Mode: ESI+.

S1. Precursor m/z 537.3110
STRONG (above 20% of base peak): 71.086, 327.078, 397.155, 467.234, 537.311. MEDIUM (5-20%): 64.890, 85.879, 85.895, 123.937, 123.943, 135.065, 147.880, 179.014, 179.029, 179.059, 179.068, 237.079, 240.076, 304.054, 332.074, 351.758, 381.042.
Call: Low-mass fragments fit 135.065 C5H11O4+, 71.086 C5H11+. Retention 1256 s.

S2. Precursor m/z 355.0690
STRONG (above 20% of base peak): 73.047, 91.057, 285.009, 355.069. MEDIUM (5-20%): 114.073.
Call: Likely siloxane background ion. Estimated probability 0.95. Retention 1137 s.

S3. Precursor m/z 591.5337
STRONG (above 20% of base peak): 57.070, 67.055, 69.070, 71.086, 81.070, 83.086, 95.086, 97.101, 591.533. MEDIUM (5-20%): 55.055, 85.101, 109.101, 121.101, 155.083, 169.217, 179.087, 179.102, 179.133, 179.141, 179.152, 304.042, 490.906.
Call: Likely formula C38H72O5 ([M+H-H2O]+, ion C38H71O4+). Estimated probability 0.89. Retention 1149 s.
Peaks:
m/z 55.055 C4H7+
m/z 57.070 C4H9+
m/z 67.055 C5H7+
m/z 69.070 C5H9+
m/z 71.086 C5H11+
m/z 81.070 C6H9+
m/z 83.086 C6H11+
m/z 85.101 C6H13+
m/z 95.086 C7H11+
m/z 97.101 C7H13+
m/z 109.101 C8H13+
m/z 121.101 C9H13+
m/z 591.533 C38H71O4+ (precursor)

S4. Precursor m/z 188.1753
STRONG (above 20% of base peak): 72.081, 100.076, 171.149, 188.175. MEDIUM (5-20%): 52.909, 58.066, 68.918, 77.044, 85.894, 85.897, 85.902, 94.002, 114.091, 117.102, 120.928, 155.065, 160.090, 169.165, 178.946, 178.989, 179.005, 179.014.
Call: [M+H]+ of C9H21N3O; best candidate, uncertain: N1-Acetylspermidine, CC(=O)NCCCNCCCCN. Class: Carboximidic acids and derivatives. A better scan would help confirm this. Estimated probability 0.66. Retention 1071 s.
Structure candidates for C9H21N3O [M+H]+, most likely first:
66% N1-Acetylspermidine, CC(=O)NCCCNCCCCN
34% something else
Peaks:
m/z 58.066 C3H8N+
m/z 72.081 C4H10N+
m/z 100.076 C5H10NO+
m/z 114.091 C6H12NO+
m/z 117.102 C5H13N2O+
m/z 171.149 C9H19N2O+
m/z 188.175 C9H22N3O+ (precursor)

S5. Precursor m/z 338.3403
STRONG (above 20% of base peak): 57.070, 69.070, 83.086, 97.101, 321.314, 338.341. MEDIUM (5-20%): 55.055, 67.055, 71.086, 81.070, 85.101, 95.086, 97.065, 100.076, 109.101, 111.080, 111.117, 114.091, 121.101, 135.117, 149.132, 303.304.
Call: Likely formula C22H43NO ([M+H]+, ion C22H44NO+). Estimated probability 0.95. Retention 1233 s.
Peaks:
m/z 55.055 C4H7+
m/z 57.070 C4H9+
m/z 67.055 C5H7+
m/z 69.070 C5H9+
m/z 71.086 C5H11+
m/z 81.070 C6H9+
m/z 83.086 C6H11+
m/z 85.101 C6H13+
m/z 95.086 C7H11+
m/z 97.065 C6H9O+
m/z 97.101 C7H13+
m/z 100.076 C5H10NO+
m/z 109.101 C8H13+
m/z 111.080 C7H11O+
m/z 111.117 C8H15+
m/z 114.091 C6H12NO+
m/z 121.101 C9H13+
m/z 135.117 C10H15+
m/z 149.132 C11H17+
m/z 303.304 C22H39+
m/z 321.314 C22H41O+
m/z 338.341 C22H44NO+ (precursor)

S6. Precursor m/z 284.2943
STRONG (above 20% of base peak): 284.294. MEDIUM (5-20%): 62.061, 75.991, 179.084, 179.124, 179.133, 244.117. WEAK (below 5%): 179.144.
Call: Likely formula C18H37NO ([M+H]+, ion C18H38NO+). Retention 1166 s.

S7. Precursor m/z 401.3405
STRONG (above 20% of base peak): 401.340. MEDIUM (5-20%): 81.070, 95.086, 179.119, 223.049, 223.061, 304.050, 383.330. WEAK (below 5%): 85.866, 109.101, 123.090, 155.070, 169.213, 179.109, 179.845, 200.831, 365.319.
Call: Likely formula C27H44O2 ([M+H]+, ion C27H45O2+). Retention 1202 s.

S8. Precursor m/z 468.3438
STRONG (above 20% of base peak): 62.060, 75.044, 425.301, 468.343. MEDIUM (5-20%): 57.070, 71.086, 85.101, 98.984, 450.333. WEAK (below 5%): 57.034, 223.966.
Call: A weak lead: LPE O-18:0, C23H50NO6P, [M+H]+. Estimated probability 0.67. Retention 1066 s.
Peaks:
m/z 57.034 C3H5O+
m/z 57.070 C4H9+
m/z 62.060 C2H8NO+
m/z 71.086 C5H11+
m/z 75.044 C3H7O2+
m/z 85.101 C6H13+
m/z 98.984 H4O4P+
m/z 425.301 C21H46O6P+
m/z 450.333 C23H49NO5P+
m/z 468.343 C23H51NO6P+ (precursor)

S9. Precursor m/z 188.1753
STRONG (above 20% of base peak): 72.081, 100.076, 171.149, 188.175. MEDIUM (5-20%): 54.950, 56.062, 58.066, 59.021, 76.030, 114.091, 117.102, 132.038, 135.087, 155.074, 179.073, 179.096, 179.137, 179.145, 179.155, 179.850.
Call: [M+H]+ of C9H21N3O; a weak lead is N1-Acetylspermidine, CC(=O)NCCCNCCCCN or something close to it. Class: Carboximidic acids and derivatives. Estimated probability 0.67. Retention 1130 s.
Structure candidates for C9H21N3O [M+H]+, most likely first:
34% N1-Acetylspermidine, CC(=O)NCCCNCCCCN
66% something else
Peaks:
m/z 58.066 C3H8N+
m/z 72.081 C4H10N+
m/z 100.076 C5H10NO+
m/z 114.091 C6H12NO+
m/z 117.102 C5H13N2O+
m/z 171.149 C9H19N2O+
m/z 188.175 C9H22N3O+ (precursor)

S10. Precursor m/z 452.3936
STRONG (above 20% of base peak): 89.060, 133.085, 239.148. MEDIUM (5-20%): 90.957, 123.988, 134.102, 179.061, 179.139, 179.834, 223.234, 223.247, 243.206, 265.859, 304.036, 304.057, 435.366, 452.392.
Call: Tentative composition C24H54NO6+. The call may need more than this one scan. Estimated probability 0.71. Retention 1097 s.
Structure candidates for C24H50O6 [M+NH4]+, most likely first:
34% CCCCCCCCCCCCCCOCCOCCOCCOCCOCCO
66% something else
Peaks:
m/z 239.148 C10H23O6+
m/z 452.392 C24H54NO6+ (precursor)

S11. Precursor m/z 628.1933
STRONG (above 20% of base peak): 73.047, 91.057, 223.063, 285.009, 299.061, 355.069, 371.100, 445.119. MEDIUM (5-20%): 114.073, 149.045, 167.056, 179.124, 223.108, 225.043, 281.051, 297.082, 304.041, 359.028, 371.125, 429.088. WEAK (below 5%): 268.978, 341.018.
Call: Likely siloxane background ion. Estimated probability 0.95. Retention 1198 s.

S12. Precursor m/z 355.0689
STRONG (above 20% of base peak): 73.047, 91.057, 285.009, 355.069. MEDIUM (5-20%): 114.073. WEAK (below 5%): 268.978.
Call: Likely siloxane background ion. Estimated probability 0.95. Retention 1199 s.

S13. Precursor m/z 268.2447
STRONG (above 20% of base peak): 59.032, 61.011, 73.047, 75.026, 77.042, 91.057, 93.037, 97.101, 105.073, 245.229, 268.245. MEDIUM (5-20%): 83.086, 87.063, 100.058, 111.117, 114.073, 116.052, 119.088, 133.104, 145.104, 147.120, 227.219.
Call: Unknown. Retention 1098 s.

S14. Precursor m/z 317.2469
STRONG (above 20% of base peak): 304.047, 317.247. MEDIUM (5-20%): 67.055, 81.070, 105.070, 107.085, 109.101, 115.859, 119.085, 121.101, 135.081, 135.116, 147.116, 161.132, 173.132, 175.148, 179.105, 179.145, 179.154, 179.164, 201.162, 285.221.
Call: Composition C21H33O2+; not identified further. Estimated probability 0.99. Retention 1139 s.
Structure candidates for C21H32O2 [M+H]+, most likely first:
25% 5beta-pregnan-3,20-dione, CC(=O)C1CCC2C3CCC4CC(=O)CCC4(C)C3CCC12C
9% C=C1CCC2C(C)(C=CC=CC)CCCC2(C)C1CC(=O)OC
6% Methyl pimarate, C=CC1(C)C=C2CCC3C(C)(C(=O)OC)CCCC3(C)C2CC1
5% 3beta-hydroxypregn-4-ene-20-one, CC(=O)C1CCC2C3CCC4=CC(O)CCC4(C)C3CCC12C
3% C=CC(=C)CCC1C(=C)CCC2C(C)(C(=O)OC)CCCC12C
52% something else
Peaks:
m/z 67.055 C5H7+
m/z 81.070 C6H9+
m/z 105.070 C8H9+
m/z 107.085 C8H11+
m/z 109.101 C8H13+
m/z 119.085 C9H11+
m/z 121.101 C9H13+
m/z 135.081 C9H11O+
m/z 135.116 C10H15+
m/z 147.116 C11H15+
m/z 161.132 C12H17+
m/z 173.132 C13H17+
m/z 175.148 C13H19+
m/z 285.221 C20H29O+
m/z 317.247 C21H33O2+ (precursor)

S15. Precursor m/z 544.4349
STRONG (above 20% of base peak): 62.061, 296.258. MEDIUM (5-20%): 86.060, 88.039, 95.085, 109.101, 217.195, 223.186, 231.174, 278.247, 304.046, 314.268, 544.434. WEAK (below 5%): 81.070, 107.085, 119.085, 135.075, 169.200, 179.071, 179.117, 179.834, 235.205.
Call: Tentative composition C34H58NO4+. Estimated probability 0.58. Retention 1228 s.
Peaks:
m/z 62.061 C2H8NO+
m/z 81.070 C6H9+
m/z 86.060 C4H8NO+
m/z 88.039 C3H6NO2+
m/z 95.085 C7H11+
m/z 107.085 C8H11+
m/z 109.101 C8H13+
m/z 119.085 C9H11+
m/z 217.195 C16H25+
m/z 231.174 C16H23O+
m/z 235.205 C16H27O+
m/z 278.247 C18H32NO+
m/z 296.258 C18H34NO2+
m/z 314.268 C18H36NO3+
m/z 544.434 C34H58NO4+ (precursor)

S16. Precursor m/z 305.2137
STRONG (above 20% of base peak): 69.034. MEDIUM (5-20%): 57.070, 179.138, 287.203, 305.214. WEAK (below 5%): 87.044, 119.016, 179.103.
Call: Tentative composition C16H33O3S+. Estimated probability 0.72. Retention 1208 s.
Peaks:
m/z 57.070 C4H9+
m/z 69.034 C4H5O+
m/z 87.044 C4H7O2+
m/z 119.016 C4H7O2S+
m/z 287.203 C16H31O2S+
m/z 305.214 C16H33O3S+ (precursor)

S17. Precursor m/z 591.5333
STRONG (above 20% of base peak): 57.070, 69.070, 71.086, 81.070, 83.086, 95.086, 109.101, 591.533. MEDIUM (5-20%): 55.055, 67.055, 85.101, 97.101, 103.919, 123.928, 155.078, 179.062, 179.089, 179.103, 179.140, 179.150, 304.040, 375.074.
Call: Likely formula C38H72O5 ([M+H-H2O]+, ion C38H71O4+). Class: Glycerolipids. Estimated probability 0.88. Retention 1103 s.
Peaks:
m/z 55.055 C4H7+
m/z 57.070 C4H9+
m/z 67.055 C5H7+
m/z 69.070 C5H9+
m/z 71.086 C5H11+
m/z 81.070 C6H9+
m/z 83.086 C6H11+
m/z 85.101 C6H13+
m/z 95.086 C7H11+
m/z 97.101 C7H13+
m/z 109.101 C8H13+
m/z 591.533 C38H71O4+ (precursor)

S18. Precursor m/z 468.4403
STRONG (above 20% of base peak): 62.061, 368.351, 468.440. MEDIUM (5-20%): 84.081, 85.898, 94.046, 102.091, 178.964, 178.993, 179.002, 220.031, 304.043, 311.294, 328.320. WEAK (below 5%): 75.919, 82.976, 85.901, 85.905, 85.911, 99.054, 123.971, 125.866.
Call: Tentative composition C29H58NO3+. Estimated probability 0.80. Retention 1086 s.
Structure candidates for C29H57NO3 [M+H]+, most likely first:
13% CCCCCCCCCCCCCCCCCC(=O)OCCN1C(C)(C)CC(O)CC1(C)C
87% something else
Peaks:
m/z 62.061 C2H8NO+
m/z 84.081 C5H10N+
m/z 102.091 C5H12NO+
m/z 311.294 C20H39O2+
m/z 328.320 C20H42NO2+
m/z 368.351 C23H46NO2+
m/z 468.440 C29H58NO3+ (precursor)

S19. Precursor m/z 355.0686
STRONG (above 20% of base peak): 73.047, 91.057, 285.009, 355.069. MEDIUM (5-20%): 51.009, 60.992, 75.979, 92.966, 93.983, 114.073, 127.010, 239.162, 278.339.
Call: Likely siloxane background ion. Estimated probability 0.95. Retention 1247 s.

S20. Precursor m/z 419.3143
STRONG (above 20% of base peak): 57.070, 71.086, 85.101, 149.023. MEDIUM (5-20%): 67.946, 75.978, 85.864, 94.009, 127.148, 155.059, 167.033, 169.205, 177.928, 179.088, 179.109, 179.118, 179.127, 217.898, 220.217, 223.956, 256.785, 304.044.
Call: Formula candidates: C26H43O4+ (score 0.66, explains 45%). Under C26H43O4+: peaks explained: 179.127 C8H19O4+, 167.033 C8H7O4+, 149.023 C8H5O3+, 127.148 C9H19+, 85.101 C6H13+, 71.086 C5H11+, 57.070 C4H9+. Retention 1248 s.

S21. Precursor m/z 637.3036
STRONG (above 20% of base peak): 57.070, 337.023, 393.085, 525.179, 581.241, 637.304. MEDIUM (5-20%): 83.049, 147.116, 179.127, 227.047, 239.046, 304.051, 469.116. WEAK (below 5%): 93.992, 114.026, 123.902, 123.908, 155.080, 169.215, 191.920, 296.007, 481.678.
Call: [M+H]+ of C33H50O8P2; best candidate, uncertain: CC(C)(C)c1ccc(OP2(=O)OCC3(CO2)COP(=O)(Oc2ccc(C(C)(C)C)cc2C(C)(C)C)OC3)c(C(C)(C)C)c1. Estimated probability 0.63. Retention 1103 s.
Structure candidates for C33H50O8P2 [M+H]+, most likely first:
63% CC(C)(C)c1ccc(OP2(=O)OCC3(CO2)COP(=O)(Oc2ccc(C(C)(C)C)cc2C(C)(C)C)OC3)c(C(C)(C)C)c1
37% something else
Peaks:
m/z 57.070 C4H9+
m/z 83.049 C5H7O+
m/z 147.116 C11H15+
m/z 179.127 C8H19O4+
m/z 227.047 C10H12O4P+
m/z 239.046 C11H12O4P+
m/z 337.023 C11H15O8P2+
m/z 393.085 C15H23O8P2+
m/z 469.116 C21H27O8P2+
m/z 525.179 C25H35O8P2+
m/z 581.241 C29H43O8P2+
m/z 637.304 C33H51O8P2+ (precursor)

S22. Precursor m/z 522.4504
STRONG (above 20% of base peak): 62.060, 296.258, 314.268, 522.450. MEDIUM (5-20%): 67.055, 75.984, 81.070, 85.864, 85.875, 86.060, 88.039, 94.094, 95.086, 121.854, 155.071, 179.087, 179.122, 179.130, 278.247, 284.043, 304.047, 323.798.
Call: Tentative composition C32H60NO4+. Estimated probability 0.61. Retention 1266 s.
Peaks:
m/z 62.060 C2H8NO+
m/z 67.055 C5H7+
m/z 81.070 C6H9+
m/z 86.060 C4H8NO+
m/z 88.039 C3H6NO2+
m/z 95.086 C7H11+
m/z 155.071 C8H11O3+
m/z 179.130 C11H17NO+•
m/z 278.247 C18H32NO+
m/z 296.258 C18H34NO2+
m/z 314.268 C18H36NO3+
m/z 522.450 C32H60NO4+ (precursor)

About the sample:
Run type: pooled QC
Method: positive ionization, MS/MS, C18 HPLC-HRMS
Project: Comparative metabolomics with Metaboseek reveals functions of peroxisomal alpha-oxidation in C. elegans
